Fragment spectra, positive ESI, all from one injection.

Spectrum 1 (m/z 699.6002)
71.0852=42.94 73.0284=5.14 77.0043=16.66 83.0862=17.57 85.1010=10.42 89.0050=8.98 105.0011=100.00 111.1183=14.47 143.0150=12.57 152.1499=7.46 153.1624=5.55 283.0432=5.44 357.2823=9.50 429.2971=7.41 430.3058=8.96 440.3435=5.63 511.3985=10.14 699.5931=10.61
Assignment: Ion formula probably C42H83O5S+. Confidence 0.59. Retention 695 s.
Peak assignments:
  m/z 71.0852 C5H11+
  m/z 73.0284 C3H5O2+
  m/z 83.0862 C6H11+
  m/z 85.1010 C6H13+
  m/z 89.0050 C3H5OS+
  m/z 105.0011 C3H5O2S+
  m/z 357.2823 C21H41O2S+
  m/z 699.5931 precursor
Structure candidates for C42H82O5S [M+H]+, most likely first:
  octadecyl 3-(3-octadecoxy-3-oxopropyl)sulfinylpropanoate, CCCCCCCCCCCCCCCCCCOC(=O)CCS(=O)CCC(=O)OCCCCCCCCCCCCCCCCCC: 0.08
  CCCCCCCCCCCCCCCCCCOC(=O)CCSCCC(=O)OCCCCCCCCCCCCCCCCCCO (in silico): 0.04
  CC(C)CCCCCCCCCCCCCCCOC(=O)CC[S+]([O-])CCC(=O)OCCCCCCCCCCCCCCCC(C)C (in silico): 0.04
  none of these: 0.84

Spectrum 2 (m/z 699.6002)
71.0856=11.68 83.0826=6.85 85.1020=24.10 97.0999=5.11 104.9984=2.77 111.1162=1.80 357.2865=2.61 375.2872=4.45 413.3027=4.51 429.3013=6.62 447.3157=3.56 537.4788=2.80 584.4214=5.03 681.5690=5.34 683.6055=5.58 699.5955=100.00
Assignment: Small ions: 111.1162 C8H15+, 85.1020 C6H13+, 71.0856 C5H11+. No formula scored well. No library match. Retention 696 s.

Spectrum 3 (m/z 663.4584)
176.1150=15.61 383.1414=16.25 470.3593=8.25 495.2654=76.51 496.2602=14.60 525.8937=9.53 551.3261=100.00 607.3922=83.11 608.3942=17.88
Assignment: Likely Tris(2,4-di-tert-butylphenyl)phosphate, CC(C)(C)c1ccc(OP(=O)(Oc2ccc(C(C)(C)C)cc2C(C)(C)C)Oc2ccc(C(C)(C)C)cc2C(C)(C)C)c(C(C)(C)C)c1 (C42H63O4P, [M+H]+). Likely class: Organic phosphoric acids and derivatives. Confidence 0.85. Retention 696 s.
Peak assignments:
  m/z 383.1414 C22H24O4P+
  m/z 495.2654 C30H40O4P+
  m/z 551.3261 C34H48O4P+
  m/z 607.3922 C38H56O4P+ loss of C4H8
Structure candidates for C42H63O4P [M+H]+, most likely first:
  Tris(2,4-di-tert-butylphenyl)phosphate, CC(C)(C)c1ccc(OP(=O)(Oc2ccc(C(C)(C)C)cc2C(C)(C)C)Oc2ccc(C(C)(C)C)cc2C(C)(C)C)c(C(C)(C)C)c1: 0.85
  none of these: 0.15

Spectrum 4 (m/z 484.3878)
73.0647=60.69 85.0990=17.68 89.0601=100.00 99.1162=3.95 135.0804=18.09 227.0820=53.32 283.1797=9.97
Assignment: Ion C24H54NO8+, likely [M+NH4]+ of C24H50O8; structure open. Likely class: Organooxygen compounds. A better scan would help confirm this. Confidence 0.91. Retention 701 s.
Peak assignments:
  m/z 73.0647 C4H9O+
  m/z 89.0601 C4H9O2+
  m/z 135.0804 C9H11O+
Structure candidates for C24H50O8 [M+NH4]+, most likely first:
  CCCCCCCCCCOCCOCCOCCOCCOCCOCCOCCO: 0.42
  CCCCCC(CCC)COCCOCCOCCOCCOCCOCCOCCO: 0.06
  CC(C)CCCCCCCOCCOCCOCCOCCOCCOCCOCCO: 0.03
  none of these: 0.49

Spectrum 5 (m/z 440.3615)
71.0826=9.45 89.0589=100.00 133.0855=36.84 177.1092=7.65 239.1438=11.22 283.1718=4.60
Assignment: [M+NH4]+ of C22H46O7; a weak lead is CCCCCCCCCCOCCOCCOCCOCCOCCOCCO or something close to it. Likely class: Organooxygen compounds. Confidence 0.60. Retention 710 s.
Peak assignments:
  m/z 89.0589 C4H9O2+
  m/z 133.0855 C6H13O3+
Structure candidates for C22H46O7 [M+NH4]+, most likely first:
  CCCCCCCCCCOCCOCCOCCOCCOCCOCCO: 0.60
  CC(C)CCCCCCCOCCOCCOCCOCCOCCOCCO: 0.06
  none of these: 0.34

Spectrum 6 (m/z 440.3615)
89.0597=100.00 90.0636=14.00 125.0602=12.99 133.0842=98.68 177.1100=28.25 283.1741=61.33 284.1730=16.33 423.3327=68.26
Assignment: [M+NH4]+ of C22H46O7; a weak lead is CCCCCCCCCCOCCOCCOCCOCCOCCOCCO or something close to it. Likely class: Organooxygen compounds. Confidence 0.51. Retention 710 s.
Peak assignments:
  m/z 89.0597 C4H9O2+
  m/z 125.0602 C7H9O2+
  m/z 283.1741 C12H27O7+
  m/z 423.3327 C22H47O7+ loss of NH3
Structure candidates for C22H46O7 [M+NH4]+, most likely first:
  CCCCCCCCCCOCCOCCOCCOCCOCCOCCO: 0.42
  CCCCCCCCC(C)OCCOCCOCCOCCOCCOCCO (in silico): 0.05
  CCCCCC(CCC)COCCOCCOCCOCCOCCOCCO: 0.05
  none of these: 0.48

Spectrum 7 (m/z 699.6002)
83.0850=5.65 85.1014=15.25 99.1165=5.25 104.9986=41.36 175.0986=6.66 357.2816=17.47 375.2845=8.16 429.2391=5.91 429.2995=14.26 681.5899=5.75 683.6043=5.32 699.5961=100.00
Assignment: Small ions: 99.1165 C7H15+, 85.1014 C6H13+, 83.0850 C6H11+. No formula scored well. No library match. Retention 713 s.

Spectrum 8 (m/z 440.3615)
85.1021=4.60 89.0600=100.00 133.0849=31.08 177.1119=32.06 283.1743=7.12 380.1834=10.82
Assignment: [M+NH4]+ of C22H46O7; a weak lead is CCCCCCCCCCOCCOCCOCCOCCOCCOCCO or something close to it. Likely class: Organooxygen compounds. Confidence 0.50. Retention 726 s.
Peak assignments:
  m/z 85.1021 C6H13+
  m/z 89.0600 C4H9O2+
  m/z 133.0849 C6H13O3+
  m/z 177.1119 C8H17O4+
  m/z 283.1743 C12H27O7+
Structure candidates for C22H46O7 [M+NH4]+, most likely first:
  CCCCCCCCCCOCCOCCOCCOCCOCCOCCO: 0.26
  CC(C)CCCCCCCOCCOCCOCCOCCOCCOCCO: 0.06
  none of these: 0.68

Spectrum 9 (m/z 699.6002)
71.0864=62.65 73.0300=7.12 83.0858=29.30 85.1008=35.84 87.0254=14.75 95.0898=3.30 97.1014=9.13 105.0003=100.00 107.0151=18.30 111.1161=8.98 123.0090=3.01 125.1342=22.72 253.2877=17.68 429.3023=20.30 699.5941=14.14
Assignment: Ion formula probably C42H83O5S+. Confidence 0.59. Retention 729 s.
Peak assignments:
  m/z 71.0864 C5H11+
  m/z 83.0858 C6H11+
  m/z 85.1008 C6H13+
  m/z 87.0254 C4H7S+
  m/z 97.1014 C7H13+
  m/z 105.0003 C3H5O2S+
  m/z 107.0151 C3H7O2S+
  m/z 111.1161 C8H15+
  m/z 253.2877 C18H37+
  m/z 429.3023 C24H45O4S+
  m/z 699.5941 precursor
Structure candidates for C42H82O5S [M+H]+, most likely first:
  octadecyl 3-(3-octadecoxy-3-oxopropyl)sulfinylpropanoate, CCCCCCCCCCCCCCCCCCOC(=O)CCS(=O)CCC(=O)OCCCCCCCCCCCCCCCCCC: 0.09
  CCCCCCCCCCCCCCCCCCOC(=O)CCSCCC(=O)OCCCCCCCCCCCCCCCCCCO (in silico): 0.04
  CC(C)CCCCCCCCCCCCCCCOC(=O)CC[S+]([O-])CCC(=O)OCCCCCCCCCCCCCCCC(C)C (in silico): 0.04
  none of these: 0.83

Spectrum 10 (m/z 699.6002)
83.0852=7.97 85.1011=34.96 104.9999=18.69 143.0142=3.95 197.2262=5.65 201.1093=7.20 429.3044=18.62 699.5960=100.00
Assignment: Small ions: 85.1011 C6H13+, 83.0852 C6H11+. No formula scored well. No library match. Retention 729 s.

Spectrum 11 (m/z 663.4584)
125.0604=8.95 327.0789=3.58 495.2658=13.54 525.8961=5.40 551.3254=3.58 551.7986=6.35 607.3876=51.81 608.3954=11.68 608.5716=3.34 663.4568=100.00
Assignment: Tentatively Tris(2,4-di-tert-butylphenyl)phosphate, CC(C)(C)c1ccc(OP(=O)(Oc2ccc(C(C)(C)C)cc2C(C)(C)C)Oc2ccc(C(C)(C)C)cc2C(C)(C)C)c(C(C)(C)C)c1 (C42H63O4P, [M+H]+). Likely class: Organic phosphoric acids and derivatives. Confidence 0.58. Retention 732 s.
Peak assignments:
  m/z 495.2658 C30H40O4P+
  m/z 551.3254 C34H48O4P+
  m/z 607.3876 C38H56O4P+ loss of C4H8
  m/z 608.3954 C38H57O4P+•
  m/z 663.4568 precursor
Structure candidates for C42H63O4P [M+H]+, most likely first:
  Tris(2,4-di-tert-butylphenyl)phosphate, CC(C)(C)c1ccc(OP(=O)(Oc2ccc(C(C)(C)C)cc2C(C)(C)C)Oc2ccc(C(C)(C)C)cc2C(C)(C)C)c(C(C)(C)C)c1: 0.58
  tris(3,5-ditert-butylphenyl) phosphate, CC(C)(C)c1cc(OP(=O)(Oc2cc(C(C)(C)C)cc(C(C)(C)C)c2)Oc2cc(C(C)(C)C)cc(C(C)(C)C)c2)cc(C(C)(C)C)c1: 0.04
  tris(2,5-ditert-butylphenyl) phosphate, CC(C)(C)c1ccc(C(C)(C)C)c(OP(=O)(Oc2cc(C(C)(C)C)ccc2C(C)(C)C)Oc2cc(C(C)(C)C)ccc2C(C)(C)C)c1: 0.03
  none of these: 0.35

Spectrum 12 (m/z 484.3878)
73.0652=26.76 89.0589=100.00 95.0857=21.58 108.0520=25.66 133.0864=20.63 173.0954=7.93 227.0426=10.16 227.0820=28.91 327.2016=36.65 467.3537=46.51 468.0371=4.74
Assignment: Small ions: 133.0864 C6H13O3+, 95.0857 C7H11+, 89.0589 C4H9O2+, 73.0652 C4H9O+. No formula scored well. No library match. Retention 735 s.

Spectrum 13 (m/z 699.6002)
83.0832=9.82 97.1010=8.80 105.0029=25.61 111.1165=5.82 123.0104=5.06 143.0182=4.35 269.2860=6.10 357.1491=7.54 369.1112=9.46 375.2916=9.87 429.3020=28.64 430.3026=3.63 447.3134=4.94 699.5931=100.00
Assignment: Small ions: 111.1165 C8H15+, 97.1010 C7H13+. No formula scored well. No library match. Retention 746 s.

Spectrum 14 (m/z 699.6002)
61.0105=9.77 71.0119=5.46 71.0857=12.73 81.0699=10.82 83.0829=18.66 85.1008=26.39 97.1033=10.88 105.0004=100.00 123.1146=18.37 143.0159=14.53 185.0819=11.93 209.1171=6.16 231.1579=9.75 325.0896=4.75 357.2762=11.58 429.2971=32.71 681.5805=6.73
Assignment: Ion C42H83O5S+, likely [M+H]+ of C42H82O5S; structure open. A better scan would help confirm this. Confidence 0.79. Retention 762 s.
Peak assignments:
  m/z 61.0105 C2H5S+
  m/z 71.0119 C3H3O2+
  m/z 71.0857 C5H11+
  m/z 81.0699 C6H9+
  m/z 85.1008 C6H13+
  m/z 105.0004 C3H5O2S+
  m/z 143.0159 C6H7O2S+
  m/z 209.1171 C12H17O3+
  m/z 231.1579 C12H23O4+
Structure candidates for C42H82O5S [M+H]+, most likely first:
  octadecyl 3-(3-octadecoxy-3-oxopropyl)sulfinylpropanoate, CCCCCCCCCCCCCCCCCCOC(=O)CCS(=O)CCC(=O)OCCCCCCCCCCCCCCCCCC: 0.27
  none of these: 0.73

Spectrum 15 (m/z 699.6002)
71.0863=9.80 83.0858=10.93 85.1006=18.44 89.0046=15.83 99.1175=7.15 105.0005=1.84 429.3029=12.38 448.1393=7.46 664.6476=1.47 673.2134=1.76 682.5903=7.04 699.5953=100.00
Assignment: Ion C42H83O5S+, likely [M+H]+ of C42H82O5S; structure open. A better scan would help confirm this. Confidence 0.80. Retention 762 s.
Peak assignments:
  m/z 71.0863 C5H11+
  m/z 83.0858 C6H11+
  m/z 85.1006 C6H13+
  m/z 89.0046 C3H5OS+
  m/z 99.1175 C7H15+
  m/z 105.0005 C3H5O2S+
  m/z 429.3029 C24H45O4S+
  m/z 699.5953 precursor
Structure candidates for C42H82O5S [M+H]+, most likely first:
  octadecyl 3-(3-octadecoxy-3-oxopropyl)sulfinylpropanoate, CCCCCCCCCCCCCCCCCCOC(=O)CCS(=O)CCC(=O)OCCCCCCCCCCCCCCCCCC: 0.27
  none of these: 0.73

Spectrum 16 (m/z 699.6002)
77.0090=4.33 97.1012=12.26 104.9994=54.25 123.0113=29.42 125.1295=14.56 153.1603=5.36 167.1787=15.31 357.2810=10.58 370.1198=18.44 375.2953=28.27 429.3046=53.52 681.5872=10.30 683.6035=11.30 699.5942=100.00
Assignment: Small ions: 167.1787 C12H23+, 97.1012 C7H13+. No formula scored well. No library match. Retention 780 s.

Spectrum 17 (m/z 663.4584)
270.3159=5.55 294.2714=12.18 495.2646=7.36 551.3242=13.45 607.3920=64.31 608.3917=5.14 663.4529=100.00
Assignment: Likely Tris(2,4-di-tert-butylphenyl)phosphate, CC(C)(C)c1ccc(OP(=O)(Oc2ccc(C(C)(C)C)cc2C(C)(C)C)Oc2ccc(C(C)(C)C)cc2C(C)(C)C)c(C(C)(C)C)c1 or a close isomer (C42H63O4P, [M+H]+). Confidence 0.75. Retention 782 s.
Peak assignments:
  m/z 495.2646 C30H40O4P+
  m/z 607.3920 C38H56O4P+ loss of C4H8
  m/z 663.4529 precursor
Structure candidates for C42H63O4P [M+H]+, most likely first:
  Tris(2,4-di-tert-butylphenyl)phosphate, CC(C)(C)c1ccc(OP(=O)(Oc2ccc(C(C)(C)C)cc2C(C)(C)C)Oc2ccc(C(C)(C)C)cc2C(C)(C)C)c(C(C)(C)C)c1: 0.38
  none of these: 0.62

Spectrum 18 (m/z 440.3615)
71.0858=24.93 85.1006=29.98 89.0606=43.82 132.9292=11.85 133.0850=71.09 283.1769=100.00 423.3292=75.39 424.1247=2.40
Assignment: Composition C22H50NO7+; not identified further. Likely class: Organooxygen compounds. Confidence 1.00. Retention 795 s.
Peak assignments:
  m/z 71.0858 C5H11+
  m/z 85.1006 C6H13+
  m/z 89.0606 C4H9O2+
  m/z 133.0850 C6H13O3+
  m/z 423.3292 C22H47O7+ loss of NH3

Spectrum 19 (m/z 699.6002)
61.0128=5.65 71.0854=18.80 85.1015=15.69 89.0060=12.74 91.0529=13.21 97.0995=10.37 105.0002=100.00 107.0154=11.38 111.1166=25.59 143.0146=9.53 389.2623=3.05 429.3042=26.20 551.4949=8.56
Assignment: Ion formula probably C42H83O5S+. Confidence 0.58. Retention 796 s.
Peak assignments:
  m/z 71.0854 C5H11+
  m/z 85.1015 C6H13+
  m/z 89.0060 C3H5OS+
  m/z 105.0002 C3H5O2S+
  m/z 107.0154 C3H7O2S+
  m/z 111.1166 C8H15+
  m/z 429.3042 C24H45O4S+
Structure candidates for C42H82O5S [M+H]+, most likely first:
  octadecyl 3-(3-octadecoxy-3-oxopropyl)sulfinylpropanoate, CCCCCCCCCCCCCCCCCCOC(=O)CCS(=O)CCC(=O)OCCCCCCCCCCCCCCCCCC: 0.23
  CC(C)CCCCCCCCCCCCCCCOC(=O)CC[S+]([O-])CCC(=O)OCCCCCCCCCCCCCCCC(C)C (in silico): 0.03
  none of these: 0.74

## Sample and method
Instrument: 6560 Q-TOF LC/MS
Study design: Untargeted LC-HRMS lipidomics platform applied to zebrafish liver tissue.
Run type: pooled QC
Dataset: Lipidomics of zebrafish liver tissues
